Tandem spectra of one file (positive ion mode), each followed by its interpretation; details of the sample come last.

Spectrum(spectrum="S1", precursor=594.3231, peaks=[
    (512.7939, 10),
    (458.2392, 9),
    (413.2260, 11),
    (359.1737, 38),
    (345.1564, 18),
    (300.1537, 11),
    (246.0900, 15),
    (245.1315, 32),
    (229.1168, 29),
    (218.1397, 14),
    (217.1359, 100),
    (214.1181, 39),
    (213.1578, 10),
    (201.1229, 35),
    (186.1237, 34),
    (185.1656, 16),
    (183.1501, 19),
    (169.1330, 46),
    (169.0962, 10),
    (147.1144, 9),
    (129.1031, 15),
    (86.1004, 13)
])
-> By mass alone: 129.1031 C6H13N2O+. It comes off at 218 s.

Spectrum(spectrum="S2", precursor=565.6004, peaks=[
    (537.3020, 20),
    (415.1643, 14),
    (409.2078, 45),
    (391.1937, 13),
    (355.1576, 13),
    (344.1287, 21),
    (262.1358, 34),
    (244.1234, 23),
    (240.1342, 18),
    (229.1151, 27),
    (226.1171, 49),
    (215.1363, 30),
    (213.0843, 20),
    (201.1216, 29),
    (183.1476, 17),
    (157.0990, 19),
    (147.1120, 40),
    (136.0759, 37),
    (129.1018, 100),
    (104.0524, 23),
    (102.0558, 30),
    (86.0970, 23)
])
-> By mass alone: 147.1120 C6H15N2O2+, 136.0759 C8H10NO+, 102.0558 C4H8NO2+, 86.0970 C5H12N+. It comes off at 211 s.

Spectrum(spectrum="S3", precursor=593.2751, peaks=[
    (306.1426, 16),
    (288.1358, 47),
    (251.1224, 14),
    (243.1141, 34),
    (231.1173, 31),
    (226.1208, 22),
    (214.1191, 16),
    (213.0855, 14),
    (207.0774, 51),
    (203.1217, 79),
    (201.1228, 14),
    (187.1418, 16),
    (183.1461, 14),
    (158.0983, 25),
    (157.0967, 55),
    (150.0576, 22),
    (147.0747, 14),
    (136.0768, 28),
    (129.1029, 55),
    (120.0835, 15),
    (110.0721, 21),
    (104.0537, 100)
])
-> By mass alone: 129.1029 C6H13N2O+. It comes off at 212 s.

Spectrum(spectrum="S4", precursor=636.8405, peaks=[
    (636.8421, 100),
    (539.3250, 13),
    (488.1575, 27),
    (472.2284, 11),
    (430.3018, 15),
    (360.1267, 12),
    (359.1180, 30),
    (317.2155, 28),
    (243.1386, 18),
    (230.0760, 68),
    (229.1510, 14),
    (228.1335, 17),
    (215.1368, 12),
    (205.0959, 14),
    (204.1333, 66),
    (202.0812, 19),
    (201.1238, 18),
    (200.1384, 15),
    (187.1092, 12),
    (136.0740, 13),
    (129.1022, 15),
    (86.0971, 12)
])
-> By mass alone: 86.0971 C5H12N+. It comes off at 211 s.

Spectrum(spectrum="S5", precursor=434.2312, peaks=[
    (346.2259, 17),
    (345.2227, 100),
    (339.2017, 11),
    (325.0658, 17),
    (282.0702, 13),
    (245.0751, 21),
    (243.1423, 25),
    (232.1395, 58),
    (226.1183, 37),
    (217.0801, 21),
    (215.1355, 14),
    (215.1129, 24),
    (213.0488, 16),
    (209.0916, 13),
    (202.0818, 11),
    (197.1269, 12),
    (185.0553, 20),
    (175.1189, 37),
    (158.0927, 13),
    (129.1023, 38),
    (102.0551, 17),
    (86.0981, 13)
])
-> By mass alone: 129.1023 C6H13N2O+, 102.0551 C4H8NO2+. It comes off at 215 s.

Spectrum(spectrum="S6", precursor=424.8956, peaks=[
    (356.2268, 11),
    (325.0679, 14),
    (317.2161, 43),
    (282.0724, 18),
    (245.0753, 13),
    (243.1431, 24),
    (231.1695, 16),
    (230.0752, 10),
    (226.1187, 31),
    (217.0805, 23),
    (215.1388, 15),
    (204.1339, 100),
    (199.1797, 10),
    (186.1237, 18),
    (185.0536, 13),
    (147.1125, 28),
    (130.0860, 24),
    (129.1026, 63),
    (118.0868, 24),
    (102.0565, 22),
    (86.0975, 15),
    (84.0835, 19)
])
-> By mass alone: 147.1125 C6H15N2O2+, 129.1026 C6H13N2O+, 118.0868 C5H12NO2+. It comes off at 211 s.

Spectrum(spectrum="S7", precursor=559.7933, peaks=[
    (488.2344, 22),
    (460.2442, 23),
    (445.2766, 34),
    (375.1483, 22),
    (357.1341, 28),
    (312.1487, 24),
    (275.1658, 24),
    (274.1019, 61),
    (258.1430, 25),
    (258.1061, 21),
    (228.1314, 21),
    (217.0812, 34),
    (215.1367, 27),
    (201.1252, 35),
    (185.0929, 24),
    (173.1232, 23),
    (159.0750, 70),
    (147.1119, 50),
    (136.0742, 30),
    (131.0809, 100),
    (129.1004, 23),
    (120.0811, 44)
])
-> By mass alone: 131.0809 C5H11N2O2+, 120.0811 C8H10N+. It comes off at 217 s.

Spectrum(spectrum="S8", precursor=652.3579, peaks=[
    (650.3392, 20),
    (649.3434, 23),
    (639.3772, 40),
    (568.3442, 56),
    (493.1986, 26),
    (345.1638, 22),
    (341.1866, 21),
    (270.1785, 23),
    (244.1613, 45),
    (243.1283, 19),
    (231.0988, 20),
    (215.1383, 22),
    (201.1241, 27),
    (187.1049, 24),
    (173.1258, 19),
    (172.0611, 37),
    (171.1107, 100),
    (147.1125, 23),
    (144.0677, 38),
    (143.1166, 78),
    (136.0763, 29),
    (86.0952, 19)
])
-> By mass alone: 147.1125 C6H15N2O2+, 136.0763 C8H10NO+. It comes off at 218 s.

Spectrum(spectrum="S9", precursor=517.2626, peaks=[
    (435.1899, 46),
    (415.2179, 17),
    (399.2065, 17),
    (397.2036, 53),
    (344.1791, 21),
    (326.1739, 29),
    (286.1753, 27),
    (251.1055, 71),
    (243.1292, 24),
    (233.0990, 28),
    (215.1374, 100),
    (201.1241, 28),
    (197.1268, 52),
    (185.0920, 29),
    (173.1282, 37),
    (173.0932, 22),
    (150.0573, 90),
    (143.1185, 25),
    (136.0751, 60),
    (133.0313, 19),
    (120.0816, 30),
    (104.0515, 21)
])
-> Best ion formula, uncertain: C26H37N4O7+. This ion alone may not settle the call. (p = 0.76). It comes off at 220 s.
Peak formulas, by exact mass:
415.2179 C18H31N4O7+ (C8H6 lost)
397.2036 C25H25N4O+ (CH12O6 lost)
344.1791 C24H24O2+•
286.1753 C13H24N3O4+
243.1292 C6H19N4O6+
201.1241 C9H17N2O3+
185.0920 C8H13N2O3+
173.1282 C8H17N2O2+
143.1185 C7H15N2O+
136.0751 C8H10NO+
120.0816 C8H10N+

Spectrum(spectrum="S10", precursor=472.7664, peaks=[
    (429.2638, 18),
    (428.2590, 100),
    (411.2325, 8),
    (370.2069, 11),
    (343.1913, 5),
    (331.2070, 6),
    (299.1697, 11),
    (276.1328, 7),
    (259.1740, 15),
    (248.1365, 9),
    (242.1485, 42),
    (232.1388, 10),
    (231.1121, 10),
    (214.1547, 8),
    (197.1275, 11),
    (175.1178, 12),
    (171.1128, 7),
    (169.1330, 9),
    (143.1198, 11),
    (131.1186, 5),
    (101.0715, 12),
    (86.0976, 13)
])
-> By mass alone: 131.1186 C6H15N2O+, 101.0715 C4H9N2O+. It comes off at 214 s.

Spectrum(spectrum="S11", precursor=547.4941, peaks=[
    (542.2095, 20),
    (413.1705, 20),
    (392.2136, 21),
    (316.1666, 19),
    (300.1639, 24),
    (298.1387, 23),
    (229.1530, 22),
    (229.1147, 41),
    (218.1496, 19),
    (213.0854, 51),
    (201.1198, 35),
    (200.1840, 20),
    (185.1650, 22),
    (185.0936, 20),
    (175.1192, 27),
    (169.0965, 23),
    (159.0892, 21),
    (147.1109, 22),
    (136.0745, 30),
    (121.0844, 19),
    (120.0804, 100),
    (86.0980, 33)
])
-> By mass alone: 120.0804 C8H10N+. It comes off at 212 s.

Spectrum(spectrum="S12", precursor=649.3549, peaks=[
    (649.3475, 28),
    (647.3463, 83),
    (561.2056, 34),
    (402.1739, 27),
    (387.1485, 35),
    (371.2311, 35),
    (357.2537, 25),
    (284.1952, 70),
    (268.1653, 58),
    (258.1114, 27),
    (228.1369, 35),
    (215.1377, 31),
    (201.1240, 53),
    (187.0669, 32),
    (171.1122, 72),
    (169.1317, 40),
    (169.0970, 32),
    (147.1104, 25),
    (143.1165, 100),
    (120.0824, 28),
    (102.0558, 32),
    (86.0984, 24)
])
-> By mass alone: 102.0558 C4H8NO2+. It comes off at 220 s.

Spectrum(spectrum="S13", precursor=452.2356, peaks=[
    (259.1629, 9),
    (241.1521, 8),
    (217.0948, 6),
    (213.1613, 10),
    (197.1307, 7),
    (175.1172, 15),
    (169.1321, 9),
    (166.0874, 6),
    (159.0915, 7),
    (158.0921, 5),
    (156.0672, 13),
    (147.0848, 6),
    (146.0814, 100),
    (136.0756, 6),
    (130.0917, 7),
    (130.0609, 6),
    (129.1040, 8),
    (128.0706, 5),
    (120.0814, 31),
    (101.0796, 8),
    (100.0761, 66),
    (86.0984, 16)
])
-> Best ion formula, uncertain: C22H34N3O7+. A better scan would help confirm this. (p = 0.84). It comes off at 216 s.
Peak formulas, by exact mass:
159.0915 C10H11N2+
158.0921 C6H12N3O2+
146.0814 C6H12NO3+
136.0756 C8H10NO+
130.0609 C4H8N3O2+
128.0706 C6H10NO2+
120.0814 C8H10N+
100.0761 C5H10NO+

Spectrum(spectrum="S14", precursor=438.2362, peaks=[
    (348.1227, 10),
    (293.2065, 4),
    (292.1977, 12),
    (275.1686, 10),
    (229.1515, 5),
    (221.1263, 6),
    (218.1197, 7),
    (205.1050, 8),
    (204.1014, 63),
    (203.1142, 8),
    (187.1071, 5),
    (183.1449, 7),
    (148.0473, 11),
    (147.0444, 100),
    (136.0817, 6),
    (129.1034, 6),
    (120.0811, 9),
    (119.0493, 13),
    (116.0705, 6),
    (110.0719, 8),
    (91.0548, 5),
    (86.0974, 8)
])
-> [M+H]+ of C25H31N3O4, probably Dicoumaroyl Spermidine, O=C(C=Cc1ccc(O)cc1)NCCCCNCCCNC(=O)C=Cc1ccc(O)cc1. (p = 0.73). It comes off at 219 s.
Ranked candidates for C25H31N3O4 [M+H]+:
Dicoumaroyl Spermidine, O=C(C=Cc1ccc(O)cc1)NCCCCNCCCNC(=O)C=Cc1ccc(O)cc1, p=0.73
O=C1CC(c2ccc(O)cc2)NCCCN(C(=O)C=Cc2ccc(O)cc2)CCCCN1, p=0.07
something else, p=0.20
Peak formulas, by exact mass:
204.1014 C12H14NO2+ (*CCCNC(=O)C=Cc1ccc(O)cc1)
187.1071 C8H15N2O3+
147.0444 C9H7O2+ coumaroyl acylium
120.0811 C8H10N+
119.0493 C8H7O+ (*C=Cc1ccc(O)cc1)
116.0705 C5H10NO2+
110.0719 C5H8N3+
91.0548 C7H7+ benzyl/tropylium
86.0974 C5H12N+

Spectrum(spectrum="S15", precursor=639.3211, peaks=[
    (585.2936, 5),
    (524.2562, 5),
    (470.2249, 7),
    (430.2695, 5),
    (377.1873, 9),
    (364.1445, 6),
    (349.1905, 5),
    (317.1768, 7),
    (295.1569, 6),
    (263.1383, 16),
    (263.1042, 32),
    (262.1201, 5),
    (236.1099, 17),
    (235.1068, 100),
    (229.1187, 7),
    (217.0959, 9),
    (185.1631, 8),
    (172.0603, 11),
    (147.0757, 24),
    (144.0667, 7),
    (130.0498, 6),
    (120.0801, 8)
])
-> Best ion formula, uncertain: C30H47N4O11+. A better scan would help confirm this. (p = 0.57). It comes off at 220 s.
Ranked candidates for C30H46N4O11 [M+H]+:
CC(C)CC(NC(=O)C(NCC(=O)C(O)C(O)C(O)CO)C(C)O)C(=O)NC(Cc1ccccc1)C(=O)N1CCCC1C(=O)O (in silico), p=0.05
CCC(C)C(NC(=O)C(NCC(=O)C(O)C(O)C(O)CO)C(C)O)C(=O)NC(Cc1ccccc1)C(=O)N1CCCC1C(=O)O (in silico), p=0.05
something else, p=0.90
Peak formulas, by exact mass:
585.2936 C30H41N4O8+ (3 H2O lost)
430.2695 C24H36N3O4+
377.1873 C11H29N4O10+
349.1905 C22H25N2O2+
317.1768 C20H21N4+
263.1383 C14H19N2O3+
263.1042 C13H15N2O4+
235.1068 C12H15N2O3+
229.1187 C10H17N2O4+
172.0603 C7H10NO4+
147.0757 C5H11N2O3+
130.0498 C5H8NO3+
120.0801 C8H10N+

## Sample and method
Organism or sample type: Mus musculus
Acquired on: maXis 4G
Sample: extract: methanol-water (7:3); treatment: vehicle; material: colon
Title: Bile acids gavage experiment
Keywords: bile acids, mice
MassIVE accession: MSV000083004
